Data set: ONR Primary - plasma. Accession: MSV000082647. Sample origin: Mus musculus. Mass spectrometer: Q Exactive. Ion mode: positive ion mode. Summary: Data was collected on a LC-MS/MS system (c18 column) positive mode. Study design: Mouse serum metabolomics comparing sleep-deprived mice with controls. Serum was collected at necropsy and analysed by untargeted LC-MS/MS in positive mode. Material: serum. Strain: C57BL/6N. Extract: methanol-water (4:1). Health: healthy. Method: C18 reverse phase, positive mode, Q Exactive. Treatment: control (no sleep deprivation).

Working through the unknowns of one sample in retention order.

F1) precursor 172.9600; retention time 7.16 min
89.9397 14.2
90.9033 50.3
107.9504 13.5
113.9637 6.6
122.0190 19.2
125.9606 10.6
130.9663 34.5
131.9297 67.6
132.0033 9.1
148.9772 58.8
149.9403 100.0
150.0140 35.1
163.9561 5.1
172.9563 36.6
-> Reads as inorganic or metal-containing ion. Confidence 0.80.

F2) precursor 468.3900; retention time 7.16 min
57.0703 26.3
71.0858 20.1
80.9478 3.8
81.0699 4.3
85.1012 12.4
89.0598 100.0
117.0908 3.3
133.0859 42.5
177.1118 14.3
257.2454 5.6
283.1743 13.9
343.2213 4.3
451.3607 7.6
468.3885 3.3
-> Tentatively Hexaethylene glycol monododecyl ether, CCCCCCCCCCCCOCCOCCOCCOCCOCCOCCO or a related isomer (C24H50O7, [M+NH4]+). Class: Organooxygen compounds. Confidence 0.56.
Possible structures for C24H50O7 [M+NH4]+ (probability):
  56% Hexaethylene glycol monododecyl ether, CCCCCCCCCCCCOCCOCCOCCOCCOCCOCCO
  44% not listed
Peak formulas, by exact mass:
  57.0703 C4H9+
  71.0858 C5H11+
  81.0699 C6H9+
  85.1012 C6H13+
  283.1743 C12H27O7+
  451.3607 C24H51O7+ loss of NH3
  468.3885 precursor

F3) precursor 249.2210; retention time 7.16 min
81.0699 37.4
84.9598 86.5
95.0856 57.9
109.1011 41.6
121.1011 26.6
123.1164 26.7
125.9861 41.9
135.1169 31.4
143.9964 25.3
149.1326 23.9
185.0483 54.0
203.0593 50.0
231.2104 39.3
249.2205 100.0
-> Composition C17H29O+; not identified further. Confidence 0.99.
Peak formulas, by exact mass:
  81.0699 C6H9+
  95.0856 C7H11+
  109.1011 C8H13+
  121.1011 C9H13+
  123.1164 C9H15+
  135.1169 C10H15+
  149.1326 C11H17+
  231.2104 C17H27+ loss of H2O
  249.2205 precursor

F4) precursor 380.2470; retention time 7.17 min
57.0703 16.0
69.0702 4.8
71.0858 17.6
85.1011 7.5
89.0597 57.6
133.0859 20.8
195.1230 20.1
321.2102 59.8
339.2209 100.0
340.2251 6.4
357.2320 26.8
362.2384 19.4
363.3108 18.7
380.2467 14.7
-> Low-mass fragments fit 133.0859 C6H13O3+, 89.0597 C4H9O2+, 85.1011 C6H13+, 71.0858 C5H11+, 57.0703 C4H9+. Ranked ion formulas (unconfirmed): C18H38NO5S+ 0.23. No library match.

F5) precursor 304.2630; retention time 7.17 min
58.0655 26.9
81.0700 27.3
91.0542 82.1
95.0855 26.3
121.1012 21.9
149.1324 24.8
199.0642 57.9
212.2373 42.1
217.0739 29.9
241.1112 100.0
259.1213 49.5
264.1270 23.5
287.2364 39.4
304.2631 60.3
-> Composition C20H34NO+; not identified further. A better scan would help confirm this. Confidence 0.91.
Peak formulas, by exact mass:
  58.0655 C3H8N+
  81.0700 C6H9+
  91.0542 C7H7+
  95.0855 C7H11+
  121.1012 C9H13+
  149.1324 C11H17+
  212.2373 C14H30N+ loss of C6H4O
  287.2364 C20H31O+ loss of NH3
  304.2631 precursor

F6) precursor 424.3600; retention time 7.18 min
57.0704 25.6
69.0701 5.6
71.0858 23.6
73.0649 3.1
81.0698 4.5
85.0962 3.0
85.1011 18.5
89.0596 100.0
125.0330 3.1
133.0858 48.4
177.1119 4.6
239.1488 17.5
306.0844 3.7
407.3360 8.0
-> Tentatively Laureth-5, CCCCCCCCCCCCOCCOCCOCCOCCOCCO or a related isomer (C22H46O6, [M+NH4]+). Class: Organooxygen compounds. Confidence 0.68.
Possible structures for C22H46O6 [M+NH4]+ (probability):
  68% Laureth-5, CCCCCCCCCCCCOCCOCCOCCOCCOCCO
  7% CCCCCC(C)CCCCCOCCOCCOCCOCCOCCO
  6% CCCCCCCCC(C)CCOCCOCCOCCOCCOCCO
  3% CCCCCCC(C)CCCCOCCOCCOCCOCCOCCO
  16% not listed
Peak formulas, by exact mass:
  57.0704 C4H9+
  69.0701 C5H9+
  71.0858 C5H11+
  81.0698 C6H9+
  85.1011 C6H13+
  239.1488 C10H23O6+
  407.3360 C22H47O6+ loss of NH3

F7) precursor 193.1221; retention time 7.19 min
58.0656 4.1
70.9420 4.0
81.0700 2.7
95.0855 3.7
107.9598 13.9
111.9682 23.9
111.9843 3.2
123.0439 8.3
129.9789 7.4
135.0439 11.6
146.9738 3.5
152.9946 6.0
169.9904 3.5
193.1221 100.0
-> Ion formula probably C12H17O2+. This spectrum alone may not be enough to confirm it.

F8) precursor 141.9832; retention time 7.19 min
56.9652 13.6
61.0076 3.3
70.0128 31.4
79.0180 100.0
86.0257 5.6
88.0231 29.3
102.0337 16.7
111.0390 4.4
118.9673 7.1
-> Low-mass fragments fit 79.0180 C5H3O+. No confident formula. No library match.

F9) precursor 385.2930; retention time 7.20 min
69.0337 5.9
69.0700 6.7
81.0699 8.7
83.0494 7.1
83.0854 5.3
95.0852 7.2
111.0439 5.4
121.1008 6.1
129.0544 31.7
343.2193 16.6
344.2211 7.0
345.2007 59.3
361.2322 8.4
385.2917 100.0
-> Low-mass fragments fit 129.0544 C6H9O3+, 121.1008 C9H13+, 111.0439 C6H7O2+, 95.0852 C7H11+, 83.0854 C6H11+, 83.0494 C5H7O+, 81.0699 C6H9+, 69.0700 C5H9+, 69.0337 C4H5O+. No confident formula. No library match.

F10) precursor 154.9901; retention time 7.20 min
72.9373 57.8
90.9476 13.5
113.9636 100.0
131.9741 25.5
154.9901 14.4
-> Reads as inorganic or metal-containing ion. Confidence 0.80.

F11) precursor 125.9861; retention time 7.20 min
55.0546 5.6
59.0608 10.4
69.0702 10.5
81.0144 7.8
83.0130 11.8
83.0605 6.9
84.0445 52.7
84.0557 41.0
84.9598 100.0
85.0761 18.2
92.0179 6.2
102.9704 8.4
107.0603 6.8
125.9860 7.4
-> No confident formula. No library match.

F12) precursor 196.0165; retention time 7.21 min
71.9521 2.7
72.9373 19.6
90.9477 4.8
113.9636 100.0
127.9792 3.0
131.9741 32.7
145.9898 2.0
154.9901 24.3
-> Reads as inorganic or metal-containing ion. Confidence 0.80.

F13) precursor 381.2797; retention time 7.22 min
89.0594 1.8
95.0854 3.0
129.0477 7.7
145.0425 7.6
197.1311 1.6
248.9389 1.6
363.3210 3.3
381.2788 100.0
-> Low-mass fragments fit 95.0854 C7H11+, 89.0594 C4H9O2+. No confident formula. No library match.

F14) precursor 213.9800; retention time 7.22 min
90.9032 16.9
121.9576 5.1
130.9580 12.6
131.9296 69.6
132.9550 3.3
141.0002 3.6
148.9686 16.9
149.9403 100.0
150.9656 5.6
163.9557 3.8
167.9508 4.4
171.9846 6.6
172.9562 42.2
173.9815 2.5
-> Reads as inorganic or metal-containing ion. Confidence 0.80.

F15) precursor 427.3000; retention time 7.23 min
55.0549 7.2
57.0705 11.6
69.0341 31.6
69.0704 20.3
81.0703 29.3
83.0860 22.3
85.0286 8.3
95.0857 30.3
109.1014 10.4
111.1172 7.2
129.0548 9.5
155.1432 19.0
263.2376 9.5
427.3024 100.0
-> Ranked ion formulas (unconfirmed): C31H39O+ 0.57. Assuming C31H39O+: assigned ions: 263.2376 C18H31O+, 155.1432 C10H19O+, 111.1172 C8H15+, 109.1014 C8H13+, 95.0857 C7H11+, 83.0860 C6H11+, 81.0703 C6H9+, 69.0704 C5H9+, 69.0341 C4H5O+, 57.0705 C4H9+, 55.0549 C4H7+. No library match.

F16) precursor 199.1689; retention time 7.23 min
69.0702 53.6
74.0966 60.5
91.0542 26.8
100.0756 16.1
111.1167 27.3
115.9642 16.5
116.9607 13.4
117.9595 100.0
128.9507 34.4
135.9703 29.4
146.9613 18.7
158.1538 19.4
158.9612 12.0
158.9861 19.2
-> Ion C12H23O2+, likely [M+H]+ of C12H22O2; structure open. Much of the strong signal is not assigned to this ion.

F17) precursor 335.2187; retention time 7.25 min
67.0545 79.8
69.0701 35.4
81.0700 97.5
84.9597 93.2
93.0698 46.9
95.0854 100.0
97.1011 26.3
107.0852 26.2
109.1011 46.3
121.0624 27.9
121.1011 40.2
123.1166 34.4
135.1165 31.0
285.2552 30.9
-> Ion C18H32NaO4+, likely [M+Na]+ of C18H32O4; structure open. Confidence 0.79.
Peak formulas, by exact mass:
  67.0545 C5H7+
  69.0701 C5H9+
  81.0700 C6H9+
  93.0698 C7H9+
  95.0854 C7H11+
  97.1011 C7H13+
  107.0852 C8H11+
  109.1011 C8H13+
  121.0624 C6H10NaO+
  121.1011 C9H13+
  123.1166 C9H15+
  135.1165 C10H15+

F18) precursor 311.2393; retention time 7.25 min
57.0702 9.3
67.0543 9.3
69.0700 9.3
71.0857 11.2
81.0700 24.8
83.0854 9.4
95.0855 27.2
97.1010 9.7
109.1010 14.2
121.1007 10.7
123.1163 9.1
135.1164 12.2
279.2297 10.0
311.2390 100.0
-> Low-mass fragments fit 135.1164 C10H15+, 123.1163 C9H15+, 121.1007 C9H13+, 109.1010 C8H13+, 97.1010 C7H13+, 95.0855 C7H11+, 83.0854 C6H11+, 81.0700 C6H9+, 71.0857 C5H11+, 69.0700 C5H9+, 67.0543 C5H7+, 57.0702 C4H9+. No confident formula. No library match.

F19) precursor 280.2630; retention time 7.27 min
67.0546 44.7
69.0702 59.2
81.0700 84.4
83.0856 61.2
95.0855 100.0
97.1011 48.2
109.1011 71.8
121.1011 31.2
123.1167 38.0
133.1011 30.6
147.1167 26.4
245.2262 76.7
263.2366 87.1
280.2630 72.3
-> Composition C18H34NO+; not identified further. Class: Fatty Acyls. Confidence 1.00.
Peak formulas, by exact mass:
  67.0546 C5H7+
  69.0702 C5H9+
  81.0700 C6H9+
  83.0856 C6H11+
  95.0855 C7H11+
  97.1011 C7H13+
  109.1011 C8H13+
  121.1011 C9H13+
  123.1167 C9H15+
  133.1011 C10H13+
  147.1167 C11H15+
  245.2262 C18H29+ loss of H2O + NH3
  263.2366 C18H31O+ loss of NH3
  280.2630 precursor

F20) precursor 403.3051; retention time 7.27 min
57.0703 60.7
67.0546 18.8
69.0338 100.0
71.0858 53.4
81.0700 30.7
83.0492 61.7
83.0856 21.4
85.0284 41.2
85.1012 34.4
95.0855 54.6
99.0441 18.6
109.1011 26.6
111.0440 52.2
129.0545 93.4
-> Tentatively Span 40, CCCCCCCCCCCCCCCC(=O)OCC(O)C1OCC(O)C1O or a related isomer (C22H42O6, [M+H]+). Class: Fatty Acyls. Confidence 0.66.
Possible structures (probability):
  66% Span 40, CCCCCCCCCCCCCCCC(=O)OCC(O)C1OCC(O)C1O as [M+H]+
  7% CCCCCCCCCCCCCCCC(=O)OC(C(O)CO)C(O)C(O)CO as [M+H-H2O]+
  6% CCCCCCCCCCCCCCCC(=O)OC(CO)C(O)C(O)C(O)CO as [M+H-H2O]+
  5% 2,3,4,5,6-pentahydroxyhexyl hexadecanoate, CCCCCCCCCCCCCCCC(=O)OCC(O)C(O)C(O)C(O)CO as [M+H-H2O]+
  4% CCCCCCCCCCCCCCCC(=O)OC(CO)C1OCC(O)C1O as [M+H]+
  12% not listed
Peak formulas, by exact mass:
  57.0703 C4H9+
  67.0546 C5H7+
  69.0338 C4H5O+
  71.0858 C5H11+
  81.0700 C6H9+
  83.0492 C5H7O+
  83.0856 C6H11+
  85.0284 C4H5O2+
  85.1012 C6H13+
  95.0855 C7H11+
  99.0441 C5H7O2+
  109.1011 C8H13+
  111.0440 C6H7O2+
  129.0545 C6H9O3+

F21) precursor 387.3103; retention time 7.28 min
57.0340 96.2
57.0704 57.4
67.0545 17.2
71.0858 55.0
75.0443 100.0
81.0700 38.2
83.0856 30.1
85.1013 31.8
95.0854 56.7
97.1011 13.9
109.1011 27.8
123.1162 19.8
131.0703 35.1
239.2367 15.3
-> Ion C22H43O5+, likely [M+H]+ of C22H42O5; structure open. Class: Glycerolipids. Confidence 0.85.
Peak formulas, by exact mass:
  57.0340 C3H5O+
  57.0704 C4H9+
  67.0545 C5H7+
  71.0858 C5H11+
  75.0443 C3H7O2+
  81.0700 C6H9+
  83.0856 C6H11+
  85.1013 C6H13+
  95.0854 C7H11+
  97.1011 C7H13+
  109.1011 C8H13+
  123.1162 C9H15+
  131.0703 C6H11O3+
  239.2367 C16H31O+

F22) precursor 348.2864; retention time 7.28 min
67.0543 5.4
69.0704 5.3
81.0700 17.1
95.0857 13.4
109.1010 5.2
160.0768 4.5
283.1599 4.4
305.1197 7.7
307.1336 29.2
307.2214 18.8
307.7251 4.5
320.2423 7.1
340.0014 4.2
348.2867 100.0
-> Composition C20H39NNaO2+; not identified further. This ion alone may not settle the call.

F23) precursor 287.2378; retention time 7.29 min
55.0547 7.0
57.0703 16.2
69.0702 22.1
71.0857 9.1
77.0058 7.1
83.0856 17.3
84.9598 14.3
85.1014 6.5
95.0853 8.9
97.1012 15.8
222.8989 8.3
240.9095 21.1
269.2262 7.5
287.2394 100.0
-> Low-mass fragments fit 97.1012 C7H13+, 95.0853 C7H11+, 85.1014 C6H13+, 83.0856 C6H11+, 71.0857 C5H11+, 69.0702 C5H9+, 57.0703 C4H9+, 55.0547 C4H7+. No confident formula. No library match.

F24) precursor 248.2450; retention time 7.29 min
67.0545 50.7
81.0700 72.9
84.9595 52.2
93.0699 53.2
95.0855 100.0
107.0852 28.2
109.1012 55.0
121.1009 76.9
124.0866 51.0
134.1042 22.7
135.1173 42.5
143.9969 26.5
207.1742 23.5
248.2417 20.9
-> Ion formula probably C18H31+. What was isolated is the M+1 isotope of that ion. Confidence 0.78.

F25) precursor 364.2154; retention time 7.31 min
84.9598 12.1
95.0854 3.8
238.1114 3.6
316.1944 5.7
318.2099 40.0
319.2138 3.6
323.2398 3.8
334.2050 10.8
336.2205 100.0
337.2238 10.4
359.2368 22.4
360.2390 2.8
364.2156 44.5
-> Mass differences fit CO to 336.2205, CH2O to 334.2050, CH2O2 to 318.2099. Ranked ion formulas (unconfirmed): C17H34NO5S+ 0.48. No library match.

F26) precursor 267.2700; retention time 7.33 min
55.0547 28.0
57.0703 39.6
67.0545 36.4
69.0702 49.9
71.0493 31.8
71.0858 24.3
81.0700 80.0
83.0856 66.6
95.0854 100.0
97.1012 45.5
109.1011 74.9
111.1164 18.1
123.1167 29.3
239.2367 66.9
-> Ion formula probably C18H35O+. Confidence 0.78.
Peak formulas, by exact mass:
  55.0547 C4H7+
  57.0703 C4H9+
  67.0545 C5H7+
  69.0702 C5H9+
  71.0493 C4H7O+
  71.0858 C5H11+
  81.0700 C6H9+
  83.0856 C6H11+
  95.0854 C7H11+
  97.1012 C7H13+
  109.1011 C8H13+
  111.1164 C8H15+
  123.1167 C9H15+
  239.2367 C16H31O+ loss of C2H4

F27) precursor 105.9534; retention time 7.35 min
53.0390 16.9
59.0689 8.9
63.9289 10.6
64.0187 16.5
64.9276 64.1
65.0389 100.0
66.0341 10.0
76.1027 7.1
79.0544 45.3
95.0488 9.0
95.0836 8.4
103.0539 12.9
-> Reads as inorganic or metal-containing ion. A better scan would help confirm this. Confidence 0.69.

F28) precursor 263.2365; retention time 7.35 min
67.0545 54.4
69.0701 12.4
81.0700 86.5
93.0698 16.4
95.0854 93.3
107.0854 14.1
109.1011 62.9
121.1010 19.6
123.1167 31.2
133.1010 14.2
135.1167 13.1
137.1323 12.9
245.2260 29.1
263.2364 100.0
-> Composition C18H31O+; not identified further. Class: Fatty Acyls. Confidence 1.00.
Peak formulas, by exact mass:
  67.0545 C5H7+
  69.0701 C5H9+
  81.0700 C6H9+
  93.0698 C7H9+
  95.0854 C7H11+
  107.0854 C8H11+
  109.1011 C8H13+
  121.1010 C9H13+
  123.1167 C9H15+
  133.1010 C10H13+
  135.1167 C10H15+
  137.1323 C10H17+
  245.2260 C18H29+ loss of H2O
  263.2364 precursor

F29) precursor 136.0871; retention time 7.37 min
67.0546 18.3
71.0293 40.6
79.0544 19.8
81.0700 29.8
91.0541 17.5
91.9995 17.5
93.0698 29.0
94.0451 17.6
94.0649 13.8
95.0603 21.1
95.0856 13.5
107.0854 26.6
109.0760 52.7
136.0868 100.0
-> Composition C7H10N3+; not identified further.
